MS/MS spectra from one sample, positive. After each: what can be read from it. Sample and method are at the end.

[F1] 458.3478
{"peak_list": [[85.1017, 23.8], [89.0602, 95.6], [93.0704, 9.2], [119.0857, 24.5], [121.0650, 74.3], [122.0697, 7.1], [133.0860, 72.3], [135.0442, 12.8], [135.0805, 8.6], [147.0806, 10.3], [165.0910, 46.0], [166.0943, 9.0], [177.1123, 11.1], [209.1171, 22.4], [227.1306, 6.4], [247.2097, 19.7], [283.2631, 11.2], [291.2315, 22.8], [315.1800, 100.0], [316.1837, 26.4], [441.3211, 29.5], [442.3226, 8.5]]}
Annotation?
Ion formula C25H48NO6+; adduct and structure open. Likely class: Benzene and substituted derivatives. RT = 5.5 min.
Peak assignments: 85.1017 C6H13+; 93.0704 C7H9+; 119.0857 C9H11+; 121.0650 C8H9O+; 135.0442 C8H7O2+; 135.0805 C9H11O+; 147.0806 C10H11O+; 165.0910 C10H13O2+

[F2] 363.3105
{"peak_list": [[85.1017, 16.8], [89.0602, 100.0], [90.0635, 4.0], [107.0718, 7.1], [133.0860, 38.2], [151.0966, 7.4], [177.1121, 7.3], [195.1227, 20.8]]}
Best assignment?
[M+H]+ of C20H42O5; a weak lead is 3,6,9,12-Tetraoxatetracosan-1-ol, CCCCCCCCCCCCOCCOCCOCCOCCO or something close to it. Another ion of the same compound would help confirm this. RT = 5.6 min.
Peak assignments: 85.1017 C6H13+; 107.0718 C4H11O3+; 151.0966 C6H15O4+; 195.1227 C8H19O5+

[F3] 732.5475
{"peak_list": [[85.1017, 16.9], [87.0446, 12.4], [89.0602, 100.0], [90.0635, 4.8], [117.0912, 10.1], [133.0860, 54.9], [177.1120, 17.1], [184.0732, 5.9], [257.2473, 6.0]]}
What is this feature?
[M+NH4]+ of C36H74O13; a weak lead is CCCCCCCCCCCCOCCOCCOCCOCCOCCOCCOCCOCCOCCOCCOCCOCCO or something close to it. Likely class: Organooxygen compounds. RT = 5.5 min.
Peak assignments: 85.1017 C6H13+; 87.0446 C4H7O2+; 89.0602 C4H9O2+; 117.0912 C6H13O2+; 133.0860 C6H13O3+; 177.1120 C8H17O4+
Possible structures for C36H74O13 [M+NH4]+ (probability): CCCCCCCCCCCCOCCOCCOCCOCCOCCOCCOCCOCCOCCOCCOCCOCCO, p=0.55; none of these, p=0.45

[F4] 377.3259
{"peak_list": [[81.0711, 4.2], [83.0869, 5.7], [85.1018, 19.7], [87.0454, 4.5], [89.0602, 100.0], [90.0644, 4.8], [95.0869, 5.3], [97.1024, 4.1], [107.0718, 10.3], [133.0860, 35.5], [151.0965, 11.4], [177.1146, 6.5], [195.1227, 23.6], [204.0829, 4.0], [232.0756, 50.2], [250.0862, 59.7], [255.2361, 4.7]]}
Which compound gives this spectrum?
Best ion formula, uncertain: C21H45O5+. Another ion of the same compound would help confirm this. RT = 5.7 min.
Peak assignments: 81.0711 C6H9+; 83.0869 C6H11+; 85.1018 C6H13+; 87.0454 C4H7O2+; 95.0869 C7H11+; 97.1024 C7H13+; 107.0718 C4H11O3+; 151.0965 C6H15O4+

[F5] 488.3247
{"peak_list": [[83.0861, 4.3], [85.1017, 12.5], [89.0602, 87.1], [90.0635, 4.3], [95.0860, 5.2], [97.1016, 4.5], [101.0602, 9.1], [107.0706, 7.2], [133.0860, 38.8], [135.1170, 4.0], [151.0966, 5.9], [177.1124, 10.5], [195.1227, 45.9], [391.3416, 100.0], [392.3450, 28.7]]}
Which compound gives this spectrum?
Ion formula C22H50NO8S+; adduct and structure open. RT = 5.8 min

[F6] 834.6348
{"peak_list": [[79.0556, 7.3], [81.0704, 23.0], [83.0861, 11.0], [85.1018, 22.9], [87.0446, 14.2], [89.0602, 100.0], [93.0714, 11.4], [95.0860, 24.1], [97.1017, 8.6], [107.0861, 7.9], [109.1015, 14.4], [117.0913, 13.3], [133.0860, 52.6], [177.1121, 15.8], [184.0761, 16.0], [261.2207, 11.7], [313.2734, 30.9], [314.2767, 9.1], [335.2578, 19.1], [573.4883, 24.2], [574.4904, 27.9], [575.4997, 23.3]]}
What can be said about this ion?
Low-mass fragments fit 109.1015 C8H13+, 107.0861 C8H11+, 97.1017 C7H13+, 95.0860 C7H11+, 89.0602 C4H9O2+, 87.0446 C4H7O2+, 85.1018 C6H13+, 83.0861 C6H11+, 81.0704 C6H9+. Possible markers: 89.0602 (polyethylene glycol unit). RT = 5.6 min

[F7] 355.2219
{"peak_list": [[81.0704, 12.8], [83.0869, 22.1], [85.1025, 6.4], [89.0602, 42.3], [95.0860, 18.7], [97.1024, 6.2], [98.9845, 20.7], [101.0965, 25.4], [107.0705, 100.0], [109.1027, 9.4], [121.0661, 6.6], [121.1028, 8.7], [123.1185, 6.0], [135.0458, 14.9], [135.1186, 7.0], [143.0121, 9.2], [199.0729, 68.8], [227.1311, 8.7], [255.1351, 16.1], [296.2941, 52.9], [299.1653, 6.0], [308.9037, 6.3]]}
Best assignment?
Low-mass fragments fit 121.0661 C8H9O+, 107.0705 C4H11O3+, 101.0965 C6H13O+, 97.1024 C7H13+, 95.0860 C7H11+, 89.0602 C4H9O2+, 81.0704 C6H9+. Possible markers: 89.0602 (polyethylene glycol unit). RT = 5.3 min

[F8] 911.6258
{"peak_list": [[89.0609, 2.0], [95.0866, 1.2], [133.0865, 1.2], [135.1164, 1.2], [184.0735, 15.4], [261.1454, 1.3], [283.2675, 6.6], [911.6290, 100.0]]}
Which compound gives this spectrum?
Low-mass fragments fit 133.0865 C6H13O3+, 95.0866 C7H11+, 89.0609 C4H9O2+. RT = 5.8 min

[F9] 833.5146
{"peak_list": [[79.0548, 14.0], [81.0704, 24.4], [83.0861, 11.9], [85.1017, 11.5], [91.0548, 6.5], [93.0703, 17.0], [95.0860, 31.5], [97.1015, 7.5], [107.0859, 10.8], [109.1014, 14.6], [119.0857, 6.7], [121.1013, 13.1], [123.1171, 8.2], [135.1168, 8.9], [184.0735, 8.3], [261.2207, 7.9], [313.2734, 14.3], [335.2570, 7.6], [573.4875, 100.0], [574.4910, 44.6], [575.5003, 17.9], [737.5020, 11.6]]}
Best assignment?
Ion formula C43H78O13P+; adduct and structure open. Likely class: Glycerophospholipids. RT = 5.4 min.
Peak assignments: 79.0548 C6H7+; 81.0704 C6H9+; 83.0861 C6H11+; 85.1017 C6H13+; 91.0548 C7H7+; 93.0703 C7H9+; 95.0860 C7H11+; 97.1015 C7H13+; 107.0859 C8H11+; 109.1014 C8H13+; 119.0857 C9H11+; 121.1013 C9H13+; 123.1171 C9H15+; 135.1168 C10H15+; 737.5020 C38H74O11P+

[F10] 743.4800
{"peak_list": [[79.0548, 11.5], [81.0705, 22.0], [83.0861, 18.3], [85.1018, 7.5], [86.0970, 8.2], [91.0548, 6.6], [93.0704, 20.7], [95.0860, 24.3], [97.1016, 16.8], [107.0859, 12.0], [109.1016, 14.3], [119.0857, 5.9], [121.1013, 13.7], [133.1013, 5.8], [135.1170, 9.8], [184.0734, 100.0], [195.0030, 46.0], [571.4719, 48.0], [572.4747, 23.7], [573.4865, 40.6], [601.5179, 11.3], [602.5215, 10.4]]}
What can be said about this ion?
Low-mass fragments fit 135.1170 C10H15+, 133.1013 C10H13+, 121.1013 C9H13+, 119.0857 C9H11+, 109.1016 C8H13+, 107.0859 C8H11+, 97.1016 C7H13+, 95.0860 C7H11+, 93.0704 C7H9+, 91.0548 C7H7+, 86.0970 C5H12N+, 85.1018 C6H13+, 83.0861 C6H11+, 81.0705 C6H9+, 79.0548 C6H7+. RT = 5.6 min

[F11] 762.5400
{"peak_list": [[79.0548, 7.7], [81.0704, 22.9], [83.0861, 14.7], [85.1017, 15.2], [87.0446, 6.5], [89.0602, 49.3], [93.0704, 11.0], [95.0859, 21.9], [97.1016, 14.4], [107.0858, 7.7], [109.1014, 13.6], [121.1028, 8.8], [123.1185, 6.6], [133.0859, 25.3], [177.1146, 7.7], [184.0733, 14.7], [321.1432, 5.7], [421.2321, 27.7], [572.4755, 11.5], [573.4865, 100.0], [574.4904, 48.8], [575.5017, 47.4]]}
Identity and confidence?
Low-mass fragments fit 109.1014 C8H13+, 107.0858 C8H11+, 97.1016 C7H13+, 95.0859 C7H11+, 93.0704 C7H9+, 89.0602 C4H9O2+, 87.0446 C4H7O2+, 85.1017 C6H13+, 83.0861 C6H11+, 81.0704 C6H9+, 79.0548 C6H7+. Possible markers: 89.0602 (polyethylene glycol unit). RT = 5.3 min

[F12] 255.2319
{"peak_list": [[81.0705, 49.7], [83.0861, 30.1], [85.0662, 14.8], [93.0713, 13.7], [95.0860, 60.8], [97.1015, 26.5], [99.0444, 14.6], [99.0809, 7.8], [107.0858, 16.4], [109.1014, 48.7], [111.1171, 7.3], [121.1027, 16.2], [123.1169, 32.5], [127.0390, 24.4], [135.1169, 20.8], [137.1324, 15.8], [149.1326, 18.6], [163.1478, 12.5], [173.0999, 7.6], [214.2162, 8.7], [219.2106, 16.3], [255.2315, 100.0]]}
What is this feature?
Losses from the precursor: 2 H2O to 219.2106. Formula candidates: C16H31O2+, score 0.90. Under C16H31O2+: assigned ions: 137.1324 C10H17+, 135.1169 C10H15+, 123.1169 C9H15+, 121.1027 C9H13+, 111.1171 C8H15+, 109.1014 C8H13+, 107.0858 C8H11+, 99.0809 C6H11O+, 99.0444 C5H7O2+, 97.1015 C7H13+, 95.0860 C7H11+, 93.0713 C7H9+, 85.0662 C5H9O+, 83.0861 C6H11+, 81.0705 C6H9+. RT = 5.4 min

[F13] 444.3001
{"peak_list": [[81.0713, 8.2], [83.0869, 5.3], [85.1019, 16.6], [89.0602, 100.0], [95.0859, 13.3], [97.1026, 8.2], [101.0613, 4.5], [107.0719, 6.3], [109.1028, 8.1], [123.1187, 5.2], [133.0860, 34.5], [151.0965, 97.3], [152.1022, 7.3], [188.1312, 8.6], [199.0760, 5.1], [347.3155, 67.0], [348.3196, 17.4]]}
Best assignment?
Low-mass fragments fit 95.0859 C7H11+, 89.0602 C4H9O2+, 85.1019 C6H13+. Possible markers: 89.0602 (polyethylene glycol unit). RT = 5.8 min

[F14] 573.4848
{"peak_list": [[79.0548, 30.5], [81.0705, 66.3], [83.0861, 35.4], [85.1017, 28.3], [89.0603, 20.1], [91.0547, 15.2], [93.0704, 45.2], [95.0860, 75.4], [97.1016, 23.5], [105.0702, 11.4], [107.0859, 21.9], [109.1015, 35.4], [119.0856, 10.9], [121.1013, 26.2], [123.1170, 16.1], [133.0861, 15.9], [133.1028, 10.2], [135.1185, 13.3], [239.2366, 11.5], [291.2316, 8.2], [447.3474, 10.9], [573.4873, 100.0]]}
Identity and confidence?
Low-mass fragments fit 123.1170 C9H15+, 121.1013 C9H13+, 119.0856 C9H11+, 109.1015 C8H13+, 107.0859 C8H11+, 105.0702 C8H9+, 97.1016 C7H13+, 95.0860 C7H11+, 93.0704 C7H9+, 91.0547 C7H7+, 89.0603 C4H9O2+, 85.1017 C6H13+, 83.0861 C6H11+, 81.0705 C6H9+, 79.0548 C6H7+. Possible markers: 91.0547 (benzyl or tropylium), 89.0603 (polyethylene glycol unit). RT = 5.6 min

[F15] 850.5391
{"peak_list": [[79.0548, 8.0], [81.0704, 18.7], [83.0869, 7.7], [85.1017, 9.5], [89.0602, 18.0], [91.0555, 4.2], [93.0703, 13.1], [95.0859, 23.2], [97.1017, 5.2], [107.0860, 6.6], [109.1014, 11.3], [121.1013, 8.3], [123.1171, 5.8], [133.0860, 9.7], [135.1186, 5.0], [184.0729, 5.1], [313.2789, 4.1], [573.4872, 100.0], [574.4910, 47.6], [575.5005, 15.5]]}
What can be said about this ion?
Ion formula C43H81NO13P+; adduct and structure open. Likely class: Glycerophospholipids. RT = 5.3 min.
Peak assignments: 79.0548 C6H7+; 81.0704 C6H9+; 83.0869 C6H11+; 85.1017 C6H13+; 89.0602 C4H9O2+; 91.0555 C7H7+; 93.0703 C7H9+; 95.0859 C7H11+; 97.1017 C7H13+; 107.0860 C8H11+; 109.1014 C8H13+; 121.1013 C9H13+; 123.1171 C9H15+; 133.0860 C6H13O3+

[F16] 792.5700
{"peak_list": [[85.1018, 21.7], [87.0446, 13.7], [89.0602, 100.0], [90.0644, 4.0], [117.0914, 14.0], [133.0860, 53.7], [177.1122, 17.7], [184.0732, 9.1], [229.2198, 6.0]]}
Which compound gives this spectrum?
[M+NH4]+ of C38H78O15; a weak lead is CCCCCCCCCCOCCOCCOCCOCCOCCOCCOCCOCCOCCOCCOCCOCCOCCOCCO or something close to it. This scan alone may not settle the call. RT = 5.2 min.
Peak assignments: 85.1018 C6H13+; 87.0446 C4H7O2+; 89.0602 C4H9O2+; 117.0914 C6H13O2+; 133.0860 C6H13O3+; 177.1122 C8H17O4+
Possible structures for C38H78O15 [M+NH4]+ (probability): CCCCCCCCCCOCCOCCOCCOCCOCCOCCOCCOCCOCCOCCOCCOCCOCCOCCO, p=0.61; none of these, p=0.39

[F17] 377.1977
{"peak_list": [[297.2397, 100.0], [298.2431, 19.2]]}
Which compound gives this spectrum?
Best ion formula, uncertain: C16H34NaO6S+. This scan alone may not settle the call. RT = 5.3 min

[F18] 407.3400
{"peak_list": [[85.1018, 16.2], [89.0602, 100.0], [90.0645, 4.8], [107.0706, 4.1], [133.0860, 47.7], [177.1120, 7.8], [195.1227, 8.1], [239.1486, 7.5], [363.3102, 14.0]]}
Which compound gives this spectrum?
Low-mass fragments fit 89.0602 C4H9O2+, 85.1018 C6H13+. Possible markers: 89.0602 (polyethylene glycol unit). RT = 5.6 min

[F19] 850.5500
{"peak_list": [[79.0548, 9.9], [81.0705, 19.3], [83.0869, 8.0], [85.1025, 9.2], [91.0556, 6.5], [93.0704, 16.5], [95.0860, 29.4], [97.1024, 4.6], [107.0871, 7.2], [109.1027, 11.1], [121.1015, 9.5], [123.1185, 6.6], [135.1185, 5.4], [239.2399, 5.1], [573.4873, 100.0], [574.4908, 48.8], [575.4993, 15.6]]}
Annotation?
Ion formula C43H81NO13P+; adduct and structure open. Likely class: Glycerophospholipids. RT = 5.1 min.
Peak assignments: 79.0548 C6H7+; 81.0705 C6H9+; 83.0869 C6H11+; 85.1025 C6H13+; 91.0556 C7H7+; 93.0704 C7H9+; 95.0860 C7H11+; 97.1024 C7H13+; 109.1027 C8H13+; 121.1015 C9H13+

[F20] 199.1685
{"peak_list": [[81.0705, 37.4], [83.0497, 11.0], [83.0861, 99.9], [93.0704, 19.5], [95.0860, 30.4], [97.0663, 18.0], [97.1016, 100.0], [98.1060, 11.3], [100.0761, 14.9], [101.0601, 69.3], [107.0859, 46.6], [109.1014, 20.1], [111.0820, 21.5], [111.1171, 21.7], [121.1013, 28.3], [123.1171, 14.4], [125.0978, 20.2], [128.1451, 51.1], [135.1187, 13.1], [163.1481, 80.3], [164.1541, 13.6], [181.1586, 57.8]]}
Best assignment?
Likely formula C12H22O2 ([M+H]+, ion C12H23O2+). RT = 5.2 min.
Peak assignments: 81.0705 C6H9+; 83.0497 C5H7O+; 83.0861 C6H11+; 93.0704 C7H9+; 95.0860 C7H11+; 97.1016 C7H13+; 101.0601 C5H9O2+; 107.0859 C8H11+; 109.1014 C8H13+; 111.1171 C8H15+; 121.1013 C9H13+; 123.1171 C9H15+; 163.1481 C12H19+

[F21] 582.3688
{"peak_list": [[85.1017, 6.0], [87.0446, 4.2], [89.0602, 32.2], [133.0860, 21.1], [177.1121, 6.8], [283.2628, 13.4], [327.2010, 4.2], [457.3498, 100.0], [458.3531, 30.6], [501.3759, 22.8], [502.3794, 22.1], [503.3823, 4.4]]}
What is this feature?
Low-mass fragments fit 89.0602 C4H9O2+, 85.1017 C6H13+. Possible markers: 89.0602 (polyethylene glycol unit). RT = 5.9 min

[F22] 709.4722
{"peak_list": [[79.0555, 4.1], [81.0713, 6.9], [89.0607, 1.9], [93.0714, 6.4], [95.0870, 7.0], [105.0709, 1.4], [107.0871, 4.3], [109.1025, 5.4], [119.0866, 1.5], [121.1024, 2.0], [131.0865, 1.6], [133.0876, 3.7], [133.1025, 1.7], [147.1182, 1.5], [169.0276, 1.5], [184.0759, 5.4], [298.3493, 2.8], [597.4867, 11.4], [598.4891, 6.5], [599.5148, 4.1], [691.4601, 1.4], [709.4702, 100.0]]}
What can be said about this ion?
Low-mass fragments fit 147.1182 C11H15+, 133.1025 C10H13+, 131.0865 C10H11+, 121.1024 C9H13+, 119.0866 C9H11+, 109.1025 C8H13+, 105.0709 C8H9+, 89.0607 C4H9O2+. Possible markers: 89.0607 (polyethylene glycol unit). RT = 5.2 min

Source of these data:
Acquired on: Q-Exactive
Method: Q-Exactive LC-MS/MS
Run type: blank
Study: 3D-Maize I
Accession: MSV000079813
